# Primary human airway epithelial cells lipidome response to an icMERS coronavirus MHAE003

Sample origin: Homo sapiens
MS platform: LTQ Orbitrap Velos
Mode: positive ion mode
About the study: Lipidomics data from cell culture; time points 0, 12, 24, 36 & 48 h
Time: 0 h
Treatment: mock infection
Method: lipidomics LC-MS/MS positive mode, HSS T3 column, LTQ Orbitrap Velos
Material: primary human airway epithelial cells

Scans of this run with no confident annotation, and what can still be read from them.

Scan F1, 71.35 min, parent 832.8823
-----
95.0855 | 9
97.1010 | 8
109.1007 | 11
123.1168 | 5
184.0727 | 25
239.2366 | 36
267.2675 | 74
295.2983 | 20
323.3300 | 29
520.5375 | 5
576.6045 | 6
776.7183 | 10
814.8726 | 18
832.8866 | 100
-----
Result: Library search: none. No formula scored well. Precursor loses H2O to 814.8726. By mass alone: 123.1168 C9H15+, 109.1007 C8H13+, 97.1010 C7H13+, 95.0855 C7H11+.

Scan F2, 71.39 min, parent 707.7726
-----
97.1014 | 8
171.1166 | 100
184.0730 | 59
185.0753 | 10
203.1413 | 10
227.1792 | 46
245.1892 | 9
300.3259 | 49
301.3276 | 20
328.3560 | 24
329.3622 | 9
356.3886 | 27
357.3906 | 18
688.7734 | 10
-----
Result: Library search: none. No formula scored well. By mass alone: 171.1166 C13H15+, 97.1014 C7H13+.

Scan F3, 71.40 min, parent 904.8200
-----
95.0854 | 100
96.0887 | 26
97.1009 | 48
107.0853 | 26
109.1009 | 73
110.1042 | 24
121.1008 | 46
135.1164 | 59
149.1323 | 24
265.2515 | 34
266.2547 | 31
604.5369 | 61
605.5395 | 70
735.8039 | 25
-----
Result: Ion formula probably C57H108NO6+. The selected precursor is its M+2 isotope peak. Estimated probability 0.68.

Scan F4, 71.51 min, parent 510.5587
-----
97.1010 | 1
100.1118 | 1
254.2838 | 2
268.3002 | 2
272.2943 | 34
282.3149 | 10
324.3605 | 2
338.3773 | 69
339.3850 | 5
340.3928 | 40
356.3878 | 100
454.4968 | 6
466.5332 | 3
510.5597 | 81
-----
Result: C34H72NO+; most likely C34H72NO as [M]+. No structure assigned. Estimated probability 0.75.
Ranked candidates for C34H72NO [M]+: CCCCCCCCCCCCCCCCC[N+](CCO)(CCCC)CCCCCCCCCCC (in silico) (0.14) | not listed (0.86)
Assigned peaks: m/z 510.5597 C34H72NO+ precursor | m/z 454.4968 C30H64NO+ (C4H8 lost) | m/z 356.3878 C23H50NO+ (C11H22 lost) | m/z 340.3928 C23H50N+ (C11H22O lost) | m/z 338.3773 C23H48N+ (C11H24O lost) | m/z 282.3149 C19H40N+ | m/z 272.2943 C17H38NO+

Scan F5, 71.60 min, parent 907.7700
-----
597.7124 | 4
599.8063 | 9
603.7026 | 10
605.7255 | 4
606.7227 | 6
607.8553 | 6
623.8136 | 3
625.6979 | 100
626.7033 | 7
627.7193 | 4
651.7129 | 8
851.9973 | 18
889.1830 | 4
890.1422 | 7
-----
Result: Ion formula C57H104NaO6+; adduct and structure open. This scan alone may not settle the call.

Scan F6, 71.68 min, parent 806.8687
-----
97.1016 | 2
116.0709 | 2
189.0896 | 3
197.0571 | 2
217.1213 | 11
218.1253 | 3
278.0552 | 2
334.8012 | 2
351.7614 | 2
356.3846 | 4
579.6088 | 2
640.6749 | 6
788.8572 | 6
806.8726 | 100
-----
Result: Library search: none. No formula scored well. Precursor loses H2O to 788.8572. By mass alone: 116.0709 C5H10NO2+, 97.1016 C7H13+.

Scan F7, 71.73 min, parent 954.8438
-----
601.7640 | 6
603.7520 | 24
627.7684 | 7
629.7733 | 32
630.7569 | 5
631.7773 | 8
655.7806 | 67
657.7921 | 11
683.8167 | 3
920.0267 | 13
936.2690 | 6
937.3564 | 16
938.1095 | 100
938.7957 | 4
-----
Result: Ion formula probably C61H112NO6+.

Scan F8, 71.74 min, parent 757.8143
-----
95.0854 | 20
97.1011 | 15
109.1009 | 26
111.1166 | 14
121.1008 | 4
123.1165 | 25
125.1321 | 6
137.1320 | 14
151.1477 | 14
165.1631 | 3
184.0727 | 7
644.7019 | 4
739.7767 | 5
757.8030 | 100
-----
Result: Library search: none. Candidate ion formulas, none certain: C53H105O+, score 0.41. By mass alone: 165.1631 C12H21+, 151.1477 C11H19+, 137.1320 C10H17+, 125.1321 C9H17+, 123.1165 C9H15+, 121.1008 C9H13+, 111.1166 C8H15+, 109.1009 C8H13+, 97.1011 C7H13+, 95.0854 C7H11+.

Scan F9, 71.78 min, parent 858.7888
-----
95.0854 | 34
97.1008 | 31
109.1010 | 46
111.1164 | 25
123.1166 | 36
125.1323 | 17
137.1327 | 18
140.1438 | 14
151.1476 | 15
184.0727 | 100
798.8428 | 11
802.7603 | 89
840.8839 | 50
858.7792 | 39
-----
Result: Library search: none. No formula scored well. By mass alone: 151.1476 C11H19+, 140.1438 C9H18N+, 137.1327 C10H17+, 125.1323 C9H17+, 123.1166 C9H15+, 111.1164 C8H15+, 109.1010 C8H13+, 97.1008 C7H13+, 95.0854 C7H11+.

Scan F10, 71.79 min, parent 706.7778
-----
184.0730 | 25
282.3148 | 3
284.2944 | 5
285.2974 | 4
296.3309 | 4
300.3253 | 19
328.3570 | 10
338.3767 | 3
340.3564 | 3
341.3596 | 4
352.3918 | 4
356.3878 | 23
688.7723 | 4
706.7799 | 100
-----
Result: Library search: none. No formula scored well.

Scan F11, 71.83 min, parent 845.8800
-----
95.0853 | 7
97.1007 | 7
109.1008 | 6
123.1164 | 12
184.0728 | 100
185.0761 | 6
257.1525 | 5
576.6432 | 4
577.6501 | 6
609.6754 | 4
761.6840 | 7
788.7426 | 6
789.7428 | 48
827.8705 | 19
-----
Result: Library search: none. No formula scored well. Precursor loses H2O to 827.8705. By mass alone: 123.1164 C9H15+, 109.1008 C8H13+, 97.1007 C7H13+, 95.0853 C7H11+.

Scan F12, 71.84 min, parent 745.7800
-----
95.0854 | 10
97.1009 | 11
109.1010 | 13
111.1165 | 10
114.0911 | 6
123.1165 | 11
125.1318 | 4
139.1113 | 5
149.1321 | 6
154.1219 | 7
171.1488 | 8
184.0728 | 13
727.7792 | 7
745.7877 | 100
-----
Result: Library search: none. No formula scored well. By mass alone: 149.1321 C11H17+, 125.1318 C9H17+, 123.1165 C9H15+, 111.1165 C8H15+, 109.1010 C8H13+, 97.1009 C7H13+, 95.0854 C7H11+.

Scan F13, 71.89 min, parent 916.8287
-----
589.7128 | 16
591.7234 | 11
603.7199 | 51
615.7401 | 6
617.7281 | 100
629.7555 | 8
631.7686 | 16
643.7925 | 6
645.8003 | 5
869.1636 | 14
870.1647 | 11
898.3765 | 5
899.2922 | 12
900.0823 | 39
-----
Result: Ion formula probably C58H110NO6+. This scan alone may not settle the call.

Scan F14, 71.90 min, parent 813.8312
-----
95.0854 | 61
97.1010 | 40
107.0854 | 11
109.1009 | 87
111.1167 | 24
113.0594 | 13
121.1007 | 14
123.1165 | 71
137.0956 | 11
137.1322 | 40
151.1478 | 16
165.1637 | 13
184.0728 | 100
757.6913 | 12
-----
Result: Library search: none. No formula scored well. By mass alone: 165.1637 C12H21+, 151.1478 C11H19+, 137.1322 C10H17+, 123.1165 C9H15+, 121.1007 C9H13+, 111.1167 C8H15+, 109.1009 C8H13+, 107.0854 C8H11+, 97.1010 C7H13+, 95.0854 C7H11+.

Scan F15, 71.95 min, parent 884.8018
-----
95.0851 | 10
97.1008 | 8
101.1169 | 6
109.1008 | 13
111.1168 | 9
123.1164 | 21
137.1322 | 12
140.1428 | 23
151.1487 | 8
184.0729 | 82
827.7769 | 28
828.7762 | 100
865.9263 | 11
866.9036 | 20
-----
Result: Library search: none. No formula scored well. By mass alone: 151.1487 C11H19+, 140.1428 C9H18N+, 137.1322 C10H17+, 123.1164 C9H15+, 111.1168 C8H15+, 109.1008 C8H13+, 97.1008 C7H13+, 95.0851 C7H11+.

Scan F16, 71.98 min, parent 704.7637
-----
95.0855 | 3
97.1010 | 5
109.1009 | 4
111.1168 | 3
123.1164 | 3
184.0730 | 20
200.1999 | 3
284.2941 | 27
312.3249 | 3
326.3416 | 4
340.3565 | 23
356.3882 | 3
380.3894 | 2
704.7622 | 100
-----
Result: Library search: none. No formula scored well. By mass alone: 123.1164 C9H15+, 111.1168 C8H15+, 109.1009 C8H13+, 97.1010 C7H13+, 95.0855 C7H11+.

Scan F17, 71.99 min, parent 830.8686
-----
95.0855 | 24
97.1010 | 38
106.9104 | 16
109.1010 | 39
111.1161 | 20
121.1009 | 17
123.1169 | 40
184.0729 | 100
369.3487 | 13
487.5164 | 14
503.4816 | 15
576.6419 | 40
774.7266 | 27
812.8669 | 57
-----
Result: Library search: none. No formula scored well. By mass alone: 123.1169 C9H15+, 121.1009 C9H13+, 111.1161 C8H15+, 109.1010 C8H13+, 97.1010 C7H13+, 95.0855 C7H11+.

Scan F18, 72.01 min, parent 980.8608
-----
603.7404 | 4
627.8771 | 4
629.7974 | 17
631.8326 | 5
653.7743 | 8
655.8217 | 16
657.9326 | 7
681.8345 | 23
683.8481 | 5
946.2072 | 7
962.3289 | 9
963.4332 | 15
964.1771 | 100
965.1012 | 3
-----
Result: Ion formula probably C63H114NO6+. Much of the strong signal is not assigned to this ion.

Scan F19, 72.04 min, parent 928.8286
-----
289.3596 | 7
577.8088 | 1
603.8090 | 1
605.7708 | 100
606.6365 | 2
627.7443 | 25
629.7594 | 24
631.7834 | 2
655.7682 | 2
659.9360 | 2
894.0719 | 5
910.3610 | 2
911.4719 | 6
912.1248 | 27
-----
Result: Ion formula probably C59H110NO6+.

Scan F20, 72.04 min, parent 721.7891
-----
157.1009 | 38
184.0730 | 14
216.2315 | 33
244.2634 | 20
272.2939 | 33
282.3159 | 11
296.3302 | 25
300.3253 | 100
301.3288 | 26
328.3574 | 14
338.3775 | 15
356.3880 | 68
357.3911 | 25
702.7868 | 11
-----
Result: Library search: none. Candidate ion formulas, none certain: C48H101N2O+, score 0.11. By mass alone: 157.1009 C12H13+.

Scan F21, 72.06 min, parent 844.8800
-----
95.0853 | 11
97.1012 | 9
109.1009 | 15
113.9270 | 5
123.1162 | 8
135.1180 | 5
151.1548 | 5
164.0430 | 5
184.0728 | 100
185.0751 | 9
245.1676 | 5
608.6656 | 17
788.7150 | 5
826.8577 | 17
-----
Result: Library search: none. No formula scored well. By mass alone: 123.1162 C9H15+, 109.1009 C8H13+, 97.1012 C7H13+, 95.0853 C7H11+.

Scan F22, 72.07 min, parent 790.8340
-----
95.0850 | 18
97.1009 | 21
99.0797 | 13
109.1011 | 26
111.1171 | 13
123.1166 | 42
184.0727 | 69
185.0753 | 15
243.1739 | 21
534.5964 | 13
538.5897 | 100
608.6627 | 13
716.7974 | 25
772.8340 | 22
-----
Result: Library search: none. No formula scored well. By mass alone: 123.1166 C9H15+, 111.1171 C8H15+, 109.1011 C8H13+, 97.1009 C7H13+, 95.0850 C7H11+.

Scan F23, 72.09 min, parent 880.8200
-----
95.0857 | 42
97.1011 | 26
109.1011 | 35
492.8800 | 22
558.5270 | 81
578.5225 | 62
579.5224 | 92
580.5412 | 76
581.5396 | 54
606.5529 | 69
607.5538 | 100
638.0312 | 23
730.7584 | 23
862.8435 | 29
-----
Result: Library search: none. No formula scored well. By mass alone: 109.1011 C8H13+, 97.1011 C7H13+, 95.0857 C7H11+.

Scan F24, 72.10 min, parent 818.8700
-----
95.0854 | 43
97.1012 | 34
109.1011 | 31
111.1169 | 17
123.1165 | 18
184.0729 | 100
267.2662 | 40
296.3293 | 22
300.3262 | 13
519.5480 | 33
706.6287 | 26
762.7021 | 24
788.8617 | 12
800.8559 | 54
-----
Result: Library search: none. No formula scored well. Precursor loses CH2O to 788.8617. By mass alone: 123.1165 C9H15+, 111.1169 C8H15+, 109.1011 C8H13+, 97.1012 C7H13+, 95.0854 C7H11+.

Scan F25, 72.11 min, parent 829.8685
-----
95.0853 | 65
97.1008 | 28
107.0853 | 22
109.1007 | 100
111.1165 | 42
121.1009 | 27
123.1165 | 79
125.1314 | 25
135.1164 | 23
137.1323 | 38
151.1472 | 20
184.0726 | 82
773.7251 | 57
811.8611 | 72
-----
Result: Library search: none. No formula scored well. Precursor loses H2O to 811.8611. By mass alone: 151.1472 C11H19+, 137.1323 C10H17+, 135.1164 C10H15+, 125.1314 C9H17+, 123.1165 C9H15+, 121.1009 C9H13+, 111.1165 C8H15+, 109.1007 C8H13+, 107.0853 C8H11+, 97.1008 C7H13+, 95.0853 C7H11+.

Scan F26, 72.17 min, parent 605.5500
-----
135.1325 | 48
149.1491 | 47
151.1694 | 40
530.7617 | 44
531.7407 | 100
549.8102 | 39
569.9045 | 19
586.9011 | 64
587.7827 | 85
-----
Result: Ion formula C39H73O4+; adduct and structure open. This scan alone may not settle the call.

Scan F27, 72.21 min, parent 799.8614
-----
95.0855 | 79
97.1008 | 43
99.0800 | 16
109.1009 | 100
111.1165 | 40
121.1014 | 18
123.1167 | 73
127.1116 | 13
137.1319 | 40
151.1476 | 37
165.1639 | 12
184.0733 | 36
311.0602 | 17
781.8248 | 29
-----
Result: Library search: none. No formula scored well. By mass alone: 165.1639 C12H21+, 151.1476 C11H19+, 137.1319 C10H17+, 123.1167 C9H15+, 121.1014 C9H13+, 111.1165 C8H15+, 109.1009 C8H13+, 97.1008 C7H13+, 95.0855 C7H11+.

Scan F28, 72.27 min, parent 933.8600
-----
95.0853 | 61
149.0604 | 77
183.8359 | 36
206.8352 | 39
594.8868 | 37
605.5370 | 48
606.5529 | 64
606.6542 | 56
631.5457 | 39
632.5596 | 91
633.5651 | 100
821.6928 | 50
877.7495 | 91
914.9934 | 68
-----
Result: Ion formula probably C63H113O4+.

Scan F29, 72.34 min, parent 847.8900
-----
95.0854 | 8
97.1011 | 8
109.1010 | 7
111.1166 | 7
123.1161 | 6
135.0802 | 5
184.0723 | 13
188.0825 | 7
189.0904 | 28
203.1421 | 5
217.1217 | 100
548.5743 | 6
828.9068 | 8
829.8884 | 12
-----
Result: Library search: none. No formula scored well. By mass alone: 123.1161 C9H15+, 111.1166 C8H15+, 109.1010 C8H13+, 97.1011 C7H13+, 95.0854 C7H11+.
